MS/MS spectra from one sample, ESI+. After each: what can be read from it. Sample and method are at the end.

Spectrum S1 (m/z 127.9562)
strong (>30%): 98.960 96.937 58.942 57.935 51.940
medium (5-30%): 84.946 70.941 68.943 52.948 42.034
Likely inorganic or metal-containing ion. (p = 0.80). RT = 4578 s

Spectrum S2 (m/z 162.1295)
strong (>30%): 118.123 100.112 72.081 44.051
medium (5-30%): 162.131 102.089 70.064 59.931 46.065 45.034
By mass alone: 100.112 C6H14N+, 46.065 C2H8N+, 44.051 C2H6N+. RT = 4663 s

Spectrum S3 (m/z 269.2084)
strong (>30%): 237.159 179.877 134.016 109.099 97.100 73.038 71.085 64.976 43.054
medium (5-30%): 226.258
By mass alone: 97.100 C7H13+, 71.085 C5H11+, 43.054 C3H7+. RT = 4601 s

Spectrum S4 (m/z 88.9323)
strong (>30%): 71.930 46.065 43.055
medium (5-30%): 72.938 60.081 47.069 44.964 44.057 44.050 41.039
Probably not a sample metabolite as such: iron adduct ion, FeHO2+. (p = 0.97). RT = 4601 s

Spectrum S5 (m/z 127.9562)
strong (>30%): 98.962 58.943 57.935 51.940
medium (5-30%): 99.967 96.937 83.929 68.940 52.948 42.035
Likely inorganic or metal-containing ion. (p = 0.80). RT = 4701 s

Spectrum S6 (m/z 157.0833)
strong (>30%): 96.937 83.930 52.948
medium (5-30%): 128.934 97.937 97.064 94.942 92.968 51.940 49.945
Likely inorganic or metal-containing ion. (p = 0.80). RT = 4624 s

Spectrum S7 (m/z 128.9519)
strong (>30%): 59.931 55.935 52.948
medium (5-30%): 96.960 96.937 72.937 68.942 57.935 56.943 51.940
Likely inorganic or metal-containing ion. (p = 0.80). RT = 4713 s

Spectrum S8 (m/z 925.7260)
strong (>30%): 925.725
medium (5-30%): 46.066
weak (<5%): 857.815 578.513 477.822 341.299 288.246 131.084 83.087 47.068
By mass alone: 83.087 C6H11+, 46.066 C2H8N+. RT = 4672 s

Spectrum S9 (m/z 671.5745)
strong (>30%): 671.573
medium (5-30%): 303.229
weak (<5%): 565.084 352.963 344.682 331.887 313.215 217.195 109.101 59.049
Probably CE 20:5, C47H74O2, as [M+H]+. (p = 0.79). RT = 4643 s.
Peak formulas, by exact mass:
  671.573: precursor
  313.215: C21H29O2+
  303.229: C20H31O2+
  217.195: C16H25+
  109.101: C8H13+
  59.049: C3H7O+

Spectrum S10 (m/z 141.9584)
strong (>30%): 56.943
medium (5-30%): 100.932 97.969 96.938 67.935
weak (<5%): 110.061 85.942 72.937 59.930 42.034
Likely inorganic or metal-containing ion. (p = 0.80). RT = 4711 s

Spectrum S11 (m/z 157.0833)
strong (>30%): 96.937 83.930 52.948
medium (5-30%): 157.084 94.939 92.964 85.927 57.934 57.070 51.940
Likely inorganic or metal-containing ion. (p = 0.80). RT = 4668 s

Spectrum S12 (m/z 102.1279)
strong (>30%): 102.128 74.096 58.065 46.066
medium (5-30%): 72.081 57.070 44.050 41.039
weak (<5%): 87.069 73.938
Tentatively Triethylamine, CCN(CC)CC or a related isomer (C6H15N, [M+H]+). Class: Organonitrogen compounds. (p = 0.50). RT = 4659 s.
Ranked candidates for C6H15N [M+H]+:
  0.48 Triethylamine, CCN(CC)CC
  0.52 none of these
Peak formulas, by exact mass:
  102.128: precursor
  74.096: C4H12N+ loss of C2H4
  72.081: C4H10N+ loss of C2H6
  58.065: C3H8N+ loss of C3H8
  57.070: C4H9+ loss of C2H7N
  46.066: C2H8N+ loss of C4H8
  44.050: C2H6N+ loss of C4H10
  41.039: C3H5+ loss of C3H11N

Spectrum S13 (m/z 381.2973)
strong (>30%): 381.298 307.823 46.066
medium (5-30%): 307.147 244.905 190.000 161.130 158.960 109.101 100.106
By mass alone: 109.101 C8H13+, 46.066 C2H8N+. RT = 4612 s

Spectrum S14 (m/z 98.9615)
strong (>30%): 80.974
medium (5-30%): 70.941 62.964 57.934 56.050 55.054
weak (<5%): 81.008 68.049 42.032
Likely inorganic or metal-containing ion. (p = 0.80). RT = 4684 s

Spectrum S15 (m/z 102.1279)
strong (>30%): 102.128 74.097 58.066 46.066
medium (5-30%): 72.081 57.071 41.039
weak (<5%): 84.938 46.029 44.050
Tentatively Triethylamine, CCN(CC)CC or a related isomer (C6H15N, [M+H]+). Class: Organonitrogen compounds. (p = 0.50). RT = 4594 s.
Ranked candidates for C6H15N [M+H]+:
  0.48 Triethylamine, CCN(CC)CC
  0.52 none of these
Peak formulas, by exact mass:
  102.128: precursor
  74.097: C4H12N+ loss of C2H4
  72.081: C4H10N+ loss of C2H6
  58.066: C3H8N+ loss of C3H8
  57.071: C4H9+ loss of C2H7N
  46.066: C2H8N+ loss of C4H8
  41.039: C3H5+ loss of C3H11N

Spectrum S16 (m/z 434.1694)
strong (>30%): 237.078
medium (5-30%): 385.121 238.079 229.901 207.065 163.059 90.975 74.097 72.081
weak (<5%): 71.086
By mass alone: 74.097 C4H12N+, 72.081 C4H10N+. RT = 4612 s

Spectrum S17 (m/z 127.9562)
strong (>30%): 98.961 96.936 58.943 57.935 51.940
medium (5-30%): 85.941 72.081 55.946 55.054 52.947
Likely inorganic or metal-containing ion. (p = 0.80). RT = 4650 s

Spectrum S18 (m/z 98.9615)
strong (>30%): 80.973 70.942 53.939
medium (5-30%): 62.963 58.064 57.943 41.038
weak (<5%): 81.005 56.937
Likely inorganic or metal-containing ion. (p = 0.80). RT = 4614 s

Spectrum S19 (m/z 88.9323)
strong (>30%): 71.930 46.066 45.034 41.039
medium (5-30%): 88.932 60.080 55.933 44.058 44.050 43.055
Probably not a sample metabolite as such: iron adduct ion, FeHO2+. (p = 0.97). RT = 4566 s

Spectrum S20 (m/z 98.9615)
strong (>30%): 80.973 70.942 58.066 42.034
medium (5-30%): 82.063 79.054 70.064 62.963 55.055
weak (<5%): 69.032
Likely inorganic or metal-containing ion. (p = 0.80). RT = 4649 s

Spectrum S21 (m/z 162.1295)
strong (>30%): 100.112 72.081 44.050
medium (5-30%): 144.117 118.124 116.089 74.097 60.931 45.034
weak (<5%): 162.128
By mass alone: 100.112 C6H14N+, 74.097 C4H12N+, 72.081 C4H10N+, 44.050 C2H6N+. RT = 4705 s

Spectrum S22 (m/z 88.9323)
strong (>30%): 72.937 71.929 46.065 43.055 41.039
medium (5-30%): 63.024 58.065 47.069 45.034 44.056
Probably not a sample metabolite as such: iron adduct ion, FeHO2+. (p = 0.97). RT = 4690 s

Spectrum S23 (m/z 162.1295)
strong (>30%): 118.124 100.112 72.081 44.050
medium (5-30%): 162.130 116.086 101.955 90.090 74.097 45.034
By mass alone: 100.112 C6H14N+, 74.097 C4H12N+, 72.081 C4H10N+, 44.050 C2H6N+. RT = 4591 s

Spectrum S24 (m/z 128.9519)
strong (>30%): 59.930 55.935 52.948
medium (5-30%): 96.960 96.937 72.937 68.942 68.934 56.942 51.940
Likely inorganic or metal-containing ion. (p = 0.80). RT = 4634 s

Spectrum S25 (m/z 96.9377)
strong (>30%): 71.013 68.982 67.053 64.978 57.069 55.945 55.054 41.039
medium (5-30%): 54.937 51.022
Likely inorganic or metal-containing ion. (p = 0.80). RT = 4634 s

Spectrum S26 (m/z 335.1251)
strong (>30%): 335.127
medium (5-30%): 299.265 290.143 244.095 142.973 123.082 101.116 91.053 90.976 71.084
C19H20NaO4+; most likely C19H20O4 as [M+Na]+. No structure assigned. RT = 4645 s

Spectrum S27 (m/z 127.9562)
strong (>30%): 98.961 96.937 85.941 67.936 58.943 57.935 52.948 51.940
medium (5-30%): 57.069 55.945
Likely inorganic or metal-containing ion. (p = 0.80). RT = 4618 s

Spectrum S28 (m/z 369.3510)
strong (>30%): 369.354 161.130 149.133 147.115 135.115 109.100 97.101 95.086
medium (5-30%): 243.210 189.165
Composition C27H45+; not identified further. Class: Steroids and steroid derivatives. (p = 1.00). RT = 4651 s.
Peak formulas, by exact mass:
  369.354: precursor
  243.210: C18H27+ loss of C9H18
  189.165: C14H21+ loss of C13H24
  149.133: C11H17+
  109.100: C8H13+
  97.101: C7H13+
  95.086: C7H11+

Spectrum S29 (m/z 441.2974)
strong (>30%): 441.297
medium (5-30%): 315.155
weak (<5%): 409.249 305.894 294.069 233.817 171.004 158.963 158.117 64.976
C26H42NaO4+; most likely C26H42O4 as [M+Na]+. No structure assigned. Class: Benzene and substituted derivatives. (p = 0.70). RT = 4629 s.
Ranked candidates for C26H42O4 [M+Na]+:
  0.30 Diisononyl phthalate, CC(C)CCCCCCOC(=O)c1ccccc1C(=O)OCCCCCCC(C)C
  0.07 Bis(3,5,5-trimethylhexyl) phthalate, CC(CCOC(=O)c1ccccc1C(=O)OCCC(C)CC(C)(C)C)CC(C)(C)C
  0.04 bis(2,5-dimethylheptyl) benzene-1,2-dicarboxylate, CCC(C)CCC(C)COC(=O)c1ccccc1C(=O)OCC(C)CCC(C)CC
  0.03 bis(2-methyloctyl) benzene-1,2-dicarboxylate, CCCCCCC(C)COC(=O)c1ccccc1C(=O)OCC(C)CCCCCC
  0.03 CCC(C)CCCCCOC(=O)c1ccccc1C(=O)OCC(C)CCC(C)CC
  0.53 none of these
Peak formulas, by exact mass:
  441.297: precursor
  315.155: C17H24NaO4+ loss of C9H18

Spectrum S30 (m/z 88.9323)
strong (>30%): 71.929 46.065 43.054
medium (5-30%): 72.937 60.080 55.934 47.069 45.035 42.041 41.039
Probably not a sample metabolite as such: iron adduct ion, FeHO2+. (p = 0.97). RT = 4647 s

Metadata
Sample origin: Homo sapiens
Mass spectrometer: 6545 Q-TOF LC/MS
Project: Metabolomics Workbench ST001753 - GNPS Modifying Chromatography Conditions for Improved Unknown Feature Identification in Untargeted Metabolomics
Keywords: GNPS
Repository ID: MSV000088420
